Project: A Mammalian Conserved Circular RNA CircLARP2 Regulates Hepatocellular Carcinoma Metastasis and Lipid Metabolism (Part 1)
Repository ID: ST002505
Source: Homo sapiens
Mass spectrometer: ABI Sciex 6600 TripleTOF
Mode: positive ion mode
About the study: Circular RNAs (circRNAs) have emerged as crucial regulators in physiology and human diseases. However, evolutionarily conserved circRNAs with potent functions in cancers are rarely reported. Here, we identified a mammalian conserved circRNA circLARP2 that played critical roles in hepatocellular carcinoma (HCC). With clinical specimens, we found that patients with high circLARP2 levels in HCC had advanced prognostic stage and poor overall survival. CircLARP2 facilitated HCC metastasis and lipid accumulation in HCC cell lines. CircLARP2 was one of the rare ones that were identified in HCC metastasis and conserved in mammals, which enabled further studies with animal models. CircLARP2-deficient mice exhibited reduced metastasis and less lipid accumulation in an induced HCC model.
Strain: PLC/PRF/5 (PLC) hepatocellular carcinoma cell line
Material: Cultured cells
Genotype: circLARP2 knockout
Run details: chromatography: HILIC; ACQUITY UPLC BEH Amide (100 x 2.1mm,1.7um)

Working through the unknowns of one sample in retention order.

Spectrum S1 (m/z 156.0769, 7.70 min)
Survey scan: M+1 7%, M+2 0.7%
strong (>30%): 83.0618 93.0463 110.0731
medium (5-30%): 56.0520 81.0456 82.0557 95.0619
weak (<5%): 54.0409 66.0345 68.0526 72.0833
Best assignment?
Composition C6H10N3O2+; not identified further. May be an in-source fragment.

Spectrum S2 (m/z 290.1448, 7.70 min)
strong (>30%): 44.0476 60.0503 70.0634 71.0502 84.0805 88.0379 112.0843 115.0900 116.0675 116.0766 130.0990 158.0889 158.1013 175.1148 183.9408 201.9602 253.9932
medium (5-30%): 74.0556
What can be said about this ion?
Losses from the precursor: C5H8O4 to 158.1013. Small ions: 88.0379 C3H6NO2+, 84.0805 C5H10N+, 71.0502 C4H7O+. Often a marker: 84.0805 (lysine or pipecolate immonium); isomers are possible.

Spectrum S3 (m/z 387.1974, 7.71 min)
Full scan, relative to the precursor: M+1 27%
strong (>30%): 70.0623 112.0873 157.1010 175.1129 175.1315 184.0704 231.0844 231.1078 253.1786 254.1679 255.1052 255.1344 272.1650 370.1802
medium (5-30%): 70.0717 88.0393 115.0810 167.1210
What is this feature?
Small ions: 157.1010 C12H13+, 88.0393 C3H6NO2+.

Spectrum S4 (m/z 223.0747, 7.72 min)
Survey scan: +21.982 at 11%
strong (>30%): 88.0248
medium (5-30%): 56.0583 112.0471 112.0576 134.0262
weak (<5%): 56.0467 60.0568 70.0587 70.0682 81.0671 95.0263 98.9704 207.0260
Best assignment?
Best ion formula, uncertain: C7H15N2O4S+. This spectrum alone may not be enough to confirm it. Much of the strong signal is not assigned to this ion.

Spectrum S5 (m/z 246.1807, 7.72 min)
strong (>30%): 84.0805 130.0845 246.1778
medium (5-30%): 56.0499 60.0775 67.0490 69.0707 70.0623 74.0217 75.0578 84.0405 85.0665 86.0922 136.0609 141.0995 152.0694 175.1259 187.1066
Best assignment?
Best ion formula, uncertain: C11H24N3O3+. This scan alone may not settle the call. Much of the strong signal is not assigned to this ion.

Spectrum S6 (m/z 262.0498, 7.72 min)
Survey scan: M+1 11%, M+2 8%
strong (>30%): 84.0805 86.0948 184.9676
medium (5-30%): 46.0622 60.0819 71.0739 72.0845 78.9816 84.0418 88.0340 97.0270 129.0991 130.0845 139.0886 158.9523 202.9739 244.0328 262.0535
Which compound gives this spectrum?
Small ions: 84.0805 C5H10N+, 60.0819 C3H10N+. Often a marker: 84.0805 (lysine or pipecolate immonium); isomers are possible.

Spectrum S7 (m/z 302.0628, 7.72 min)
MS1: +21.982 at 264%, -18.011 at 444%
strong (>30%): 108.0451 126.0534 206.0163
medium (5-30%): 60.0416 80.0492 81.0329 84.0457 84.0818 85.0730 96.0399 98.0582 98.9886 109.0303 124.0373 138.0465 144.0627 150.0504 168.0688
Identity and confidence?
Best ion formula, uncertain: C8H17NO9P+. Another ion of the same compound would help confirm this.

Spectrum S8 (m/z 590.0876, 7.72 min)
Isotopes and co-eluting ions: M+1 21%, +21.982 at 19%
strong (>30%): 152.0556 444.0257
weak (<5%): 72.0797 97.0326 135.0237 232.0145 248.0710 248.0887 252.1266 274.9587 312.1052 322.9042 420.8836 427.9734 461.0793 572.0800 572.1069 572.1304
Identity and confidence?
[M+H]+ of C16H25N5O15P2; a weak lead is GDP-L-fucose, CC1OC(OP(=O)(O)OP(=O)(O)OCC2OC(n3cnc4c(=O)[nH]c(N)nc43)C(O)C2O)C(O)C(O)C1O or something close to it. Confidence 0.60.
Structure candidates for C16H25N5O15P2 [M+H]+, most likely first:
- 60% GDP-L-fucose, CC1OC(OP(=O)(O)OP(=O)(O)OCC2OC(n3cnc4c(=O)[nH]c(N)nc43)C(O)C2O)C(O)C(O)C1O
- 6% CC(OP(=O)(OCC1OC(n2cnc3c(=O)[nH]c(N)nc32)C(O)C1O)OP(=O)(O)O)C(O)C(O)C(O)C=O
- 34% other

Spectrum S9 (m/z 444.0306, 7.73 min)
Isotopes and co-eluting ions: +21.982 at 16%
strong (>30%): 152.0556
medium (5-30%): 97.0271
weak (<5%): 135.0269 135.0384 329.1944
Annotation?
[M+H]+ of C10H15N5O11P2, probably Guanosine diphosphate, Nc1nc(=O)c2ncn(C3OC(COP(=O)(O)OP(=O)(O)O)C(O)C3O)c2[nH]1. Likely class: Purine nucleotides. Confidence 0.74.
Structure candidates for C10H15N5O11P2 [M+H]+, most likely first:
- 74% Guanosine diphosphate, Nc1nc(=O)c2ncn(C3OC(COP(=O)(O)OP(=O)(O)O)C(O)C3O)c2[nH]1
- 26% other

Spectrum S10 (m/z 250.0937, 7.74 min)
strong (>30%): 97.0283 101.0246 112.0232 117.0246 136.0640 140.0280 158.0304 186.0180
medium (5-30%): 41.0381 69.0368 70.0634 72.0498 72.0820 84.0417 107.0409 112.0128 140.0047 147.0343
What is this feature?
Likely Adenosine, Nc1ncnc2c1ncn2C1OC(CO)C(O)C1O or a close isomer (C10H13N5O4, [M+H-H2O]+). This scan alone may not settle the call. Confidence 0.84. The spectrum may be mixed.
Structure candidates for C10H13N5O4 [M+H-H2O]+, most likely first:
- 15% Adenosine, Nc1ncnc2c1ncn2C1OC(CO)C(O)C1O
- 85% other
Assigned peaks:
- 41.0381 = C3H5+
- 97.0283 = C5H5O2+
- 112.0128 = C3H2N3O2+

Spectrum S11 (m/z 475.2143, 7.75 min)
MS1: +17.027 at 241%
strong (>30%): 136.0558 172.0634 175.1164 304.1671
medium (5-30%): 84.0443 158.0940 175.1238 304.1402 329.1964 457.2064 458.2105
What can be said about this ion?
Losses from the precursor: H2O to 457.2064. Small ions: 84.0443 C4H6NO+. Often a marker: 84.0443 (glutamate or glutamine fragment); isomers are possible.

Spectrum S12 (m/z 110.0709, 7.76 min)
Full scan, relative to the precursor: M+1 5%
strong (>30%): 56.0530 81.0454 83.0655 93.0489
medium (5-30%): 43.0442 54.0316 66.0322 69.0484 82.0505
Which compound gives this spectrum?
Composition C5H8N3+; not identified further. This scan alone may not settle the call. Much of the strong signal is not assigned to this ion.

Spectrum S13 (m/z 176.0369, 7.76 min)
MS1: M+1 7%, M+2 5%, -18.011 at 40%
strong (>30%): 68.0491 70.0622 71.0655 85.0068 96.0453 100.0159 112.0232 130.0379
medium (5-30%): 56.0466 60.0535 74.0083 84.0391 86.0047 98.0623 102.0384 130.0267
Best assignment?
Small ions: 96.0453 C5H6NO+, 68.0491 C4H6N+.

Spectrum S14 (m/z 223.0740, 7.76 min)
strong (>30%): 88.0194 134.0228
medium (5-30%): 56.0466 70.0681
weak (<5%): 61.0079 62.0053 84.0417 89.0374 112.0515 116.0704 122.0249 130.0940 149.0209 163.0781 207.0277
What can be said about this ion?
Best ion formula, uncertain: C7H15N2O4S+. This spectrum alone may not be enough to confirm it.

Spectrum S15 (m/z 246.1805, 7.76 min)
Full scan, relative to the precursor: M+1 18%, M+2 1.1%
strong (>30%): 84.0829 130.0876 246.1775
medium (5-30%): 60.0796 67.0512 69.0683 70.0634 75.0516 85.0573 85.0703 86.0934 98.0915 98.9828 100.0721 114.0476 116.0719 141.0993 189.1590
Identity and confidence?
Composition C11H24N3O3+; not identified further. This scan alone may not settle the call. Much of the strong signal is not assigned to this ion.

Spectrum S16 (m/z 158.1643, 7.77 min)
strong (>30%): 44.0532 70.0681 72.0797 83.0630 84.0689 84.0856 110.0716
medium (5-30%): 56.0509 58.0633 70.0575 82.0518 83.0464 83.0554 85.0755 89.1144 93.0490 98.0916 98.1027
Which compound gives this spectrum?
Small ions: 85.0755 C4H9N2+, 72.0797 C4H10N+. The spectrum may be mixed.

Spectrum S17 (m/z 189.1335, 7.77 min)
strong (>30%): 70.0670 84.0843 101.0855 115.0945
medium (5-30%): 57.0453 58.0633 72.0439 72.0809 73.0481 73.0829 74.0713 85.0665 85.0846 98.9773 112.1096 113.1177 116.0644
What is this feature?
Best ion formula, uncertain: C7H17N4O2+. This scan alone may not settle the call. Much of the strong signal is not assigned to this ion. The spectrum may be mixed.

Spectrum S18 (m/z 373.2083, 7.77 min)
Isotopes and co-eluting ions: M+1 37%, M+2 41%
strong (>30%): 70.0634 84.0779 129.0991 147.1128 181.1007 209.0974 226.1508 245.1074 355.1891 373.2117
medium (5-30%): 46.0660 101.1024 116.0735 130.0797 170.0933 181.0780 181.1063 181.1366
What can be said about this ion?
Best ion formula, uncertain: C16H29N4O6+.

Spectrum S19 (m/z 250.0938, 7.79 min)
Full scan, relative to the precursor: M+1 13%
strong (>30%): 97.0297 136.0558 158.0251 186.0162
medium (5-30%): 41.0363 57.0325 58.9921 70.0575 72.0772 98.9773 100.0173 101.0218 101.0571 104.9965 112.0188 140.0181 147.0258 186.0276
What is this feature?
Composition C10H12N5O3+; not identified further. May be an in-source fragment.

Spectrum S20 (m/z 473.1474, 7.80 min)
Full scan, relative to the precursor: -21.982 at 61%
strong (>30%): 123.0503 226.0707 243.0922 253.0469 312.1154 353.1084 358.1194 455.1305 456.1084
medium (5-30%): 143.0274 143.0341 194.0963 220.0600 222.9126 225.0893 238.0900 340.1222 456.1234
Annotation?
Losses from the precursor: NH3 to 456.1234.

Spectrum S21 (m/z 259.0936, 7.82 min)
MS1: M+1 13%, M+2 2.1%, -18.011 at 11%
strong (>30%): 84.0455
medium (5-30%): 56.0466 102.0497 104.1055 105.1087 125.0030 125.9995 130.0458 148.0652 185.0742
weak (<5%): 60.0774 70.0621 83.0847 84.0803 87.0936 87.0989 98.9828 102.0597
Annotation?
[M+H-H2O]+ of C10H16N2O7; best candidate, uncertain: .gamma.-Glutamyl-L-glutamic Acid, NC(CCC(=O)NC(CCC(=O)O)C(=O)O)C(=O)O. Likely class: Carboxylic acids and derivatives. Another ion of the same compound would help confirm this. Confidence 0.69.
Assigned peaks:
- 83.0847 = C6H11+
- 84.0455 = C4H6NO+
- 84.0803 = C5H10N+

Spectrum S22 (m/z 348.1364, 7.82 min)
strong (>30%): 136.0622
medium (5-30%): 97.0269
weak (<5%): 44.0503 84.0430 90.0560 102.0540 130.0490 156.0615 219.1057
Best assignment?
Ranked ion formulas (unconfirmed): C17H22N3O3S+ (score 0.49, explains 94%). The spectrum may be mixed.

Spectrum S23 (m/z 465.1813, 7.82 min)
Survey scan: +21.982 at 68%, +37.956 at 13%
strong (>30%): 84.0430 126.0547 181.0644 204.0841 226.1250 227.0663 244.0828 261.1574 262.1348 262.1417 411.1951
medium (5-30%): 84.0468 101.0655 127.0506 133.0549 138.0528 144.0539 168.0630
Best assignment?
Best ion formula, uncertain: C17H29N4O11+. This scan alone may not settle the call. Confidence 0.78.
Assigned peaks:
- 126.0547 = C6H8NO2+
- 127.0506 = C5H7N2O2+
- 181.0644 = C13H9O+
- 227.0663 = C9H11N2O5+
- 244.0828 = C10H14NO6+
- 261.1574 = C15H21N2O2+

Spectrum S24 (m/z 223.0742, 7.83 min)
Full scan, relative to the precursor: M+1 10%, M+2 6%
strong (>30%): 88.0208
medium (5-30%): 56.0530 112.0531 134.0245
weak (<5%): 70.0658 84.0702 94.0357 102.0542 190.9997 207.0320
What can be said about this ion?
Ranked ion formulas (unconfirmed): C7H15N2O4S+ (score 0.36, explains 47%).

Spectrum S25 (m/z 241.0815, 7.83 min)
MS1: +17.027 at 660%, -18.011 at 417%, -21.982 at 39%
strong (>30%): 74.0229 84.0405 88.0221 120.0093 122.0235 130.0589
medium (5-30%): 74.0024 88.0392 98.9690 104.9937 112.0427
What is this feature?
Small ions: 88.0392 C3H6NO2+, 74.0229 C2H4NO2+.
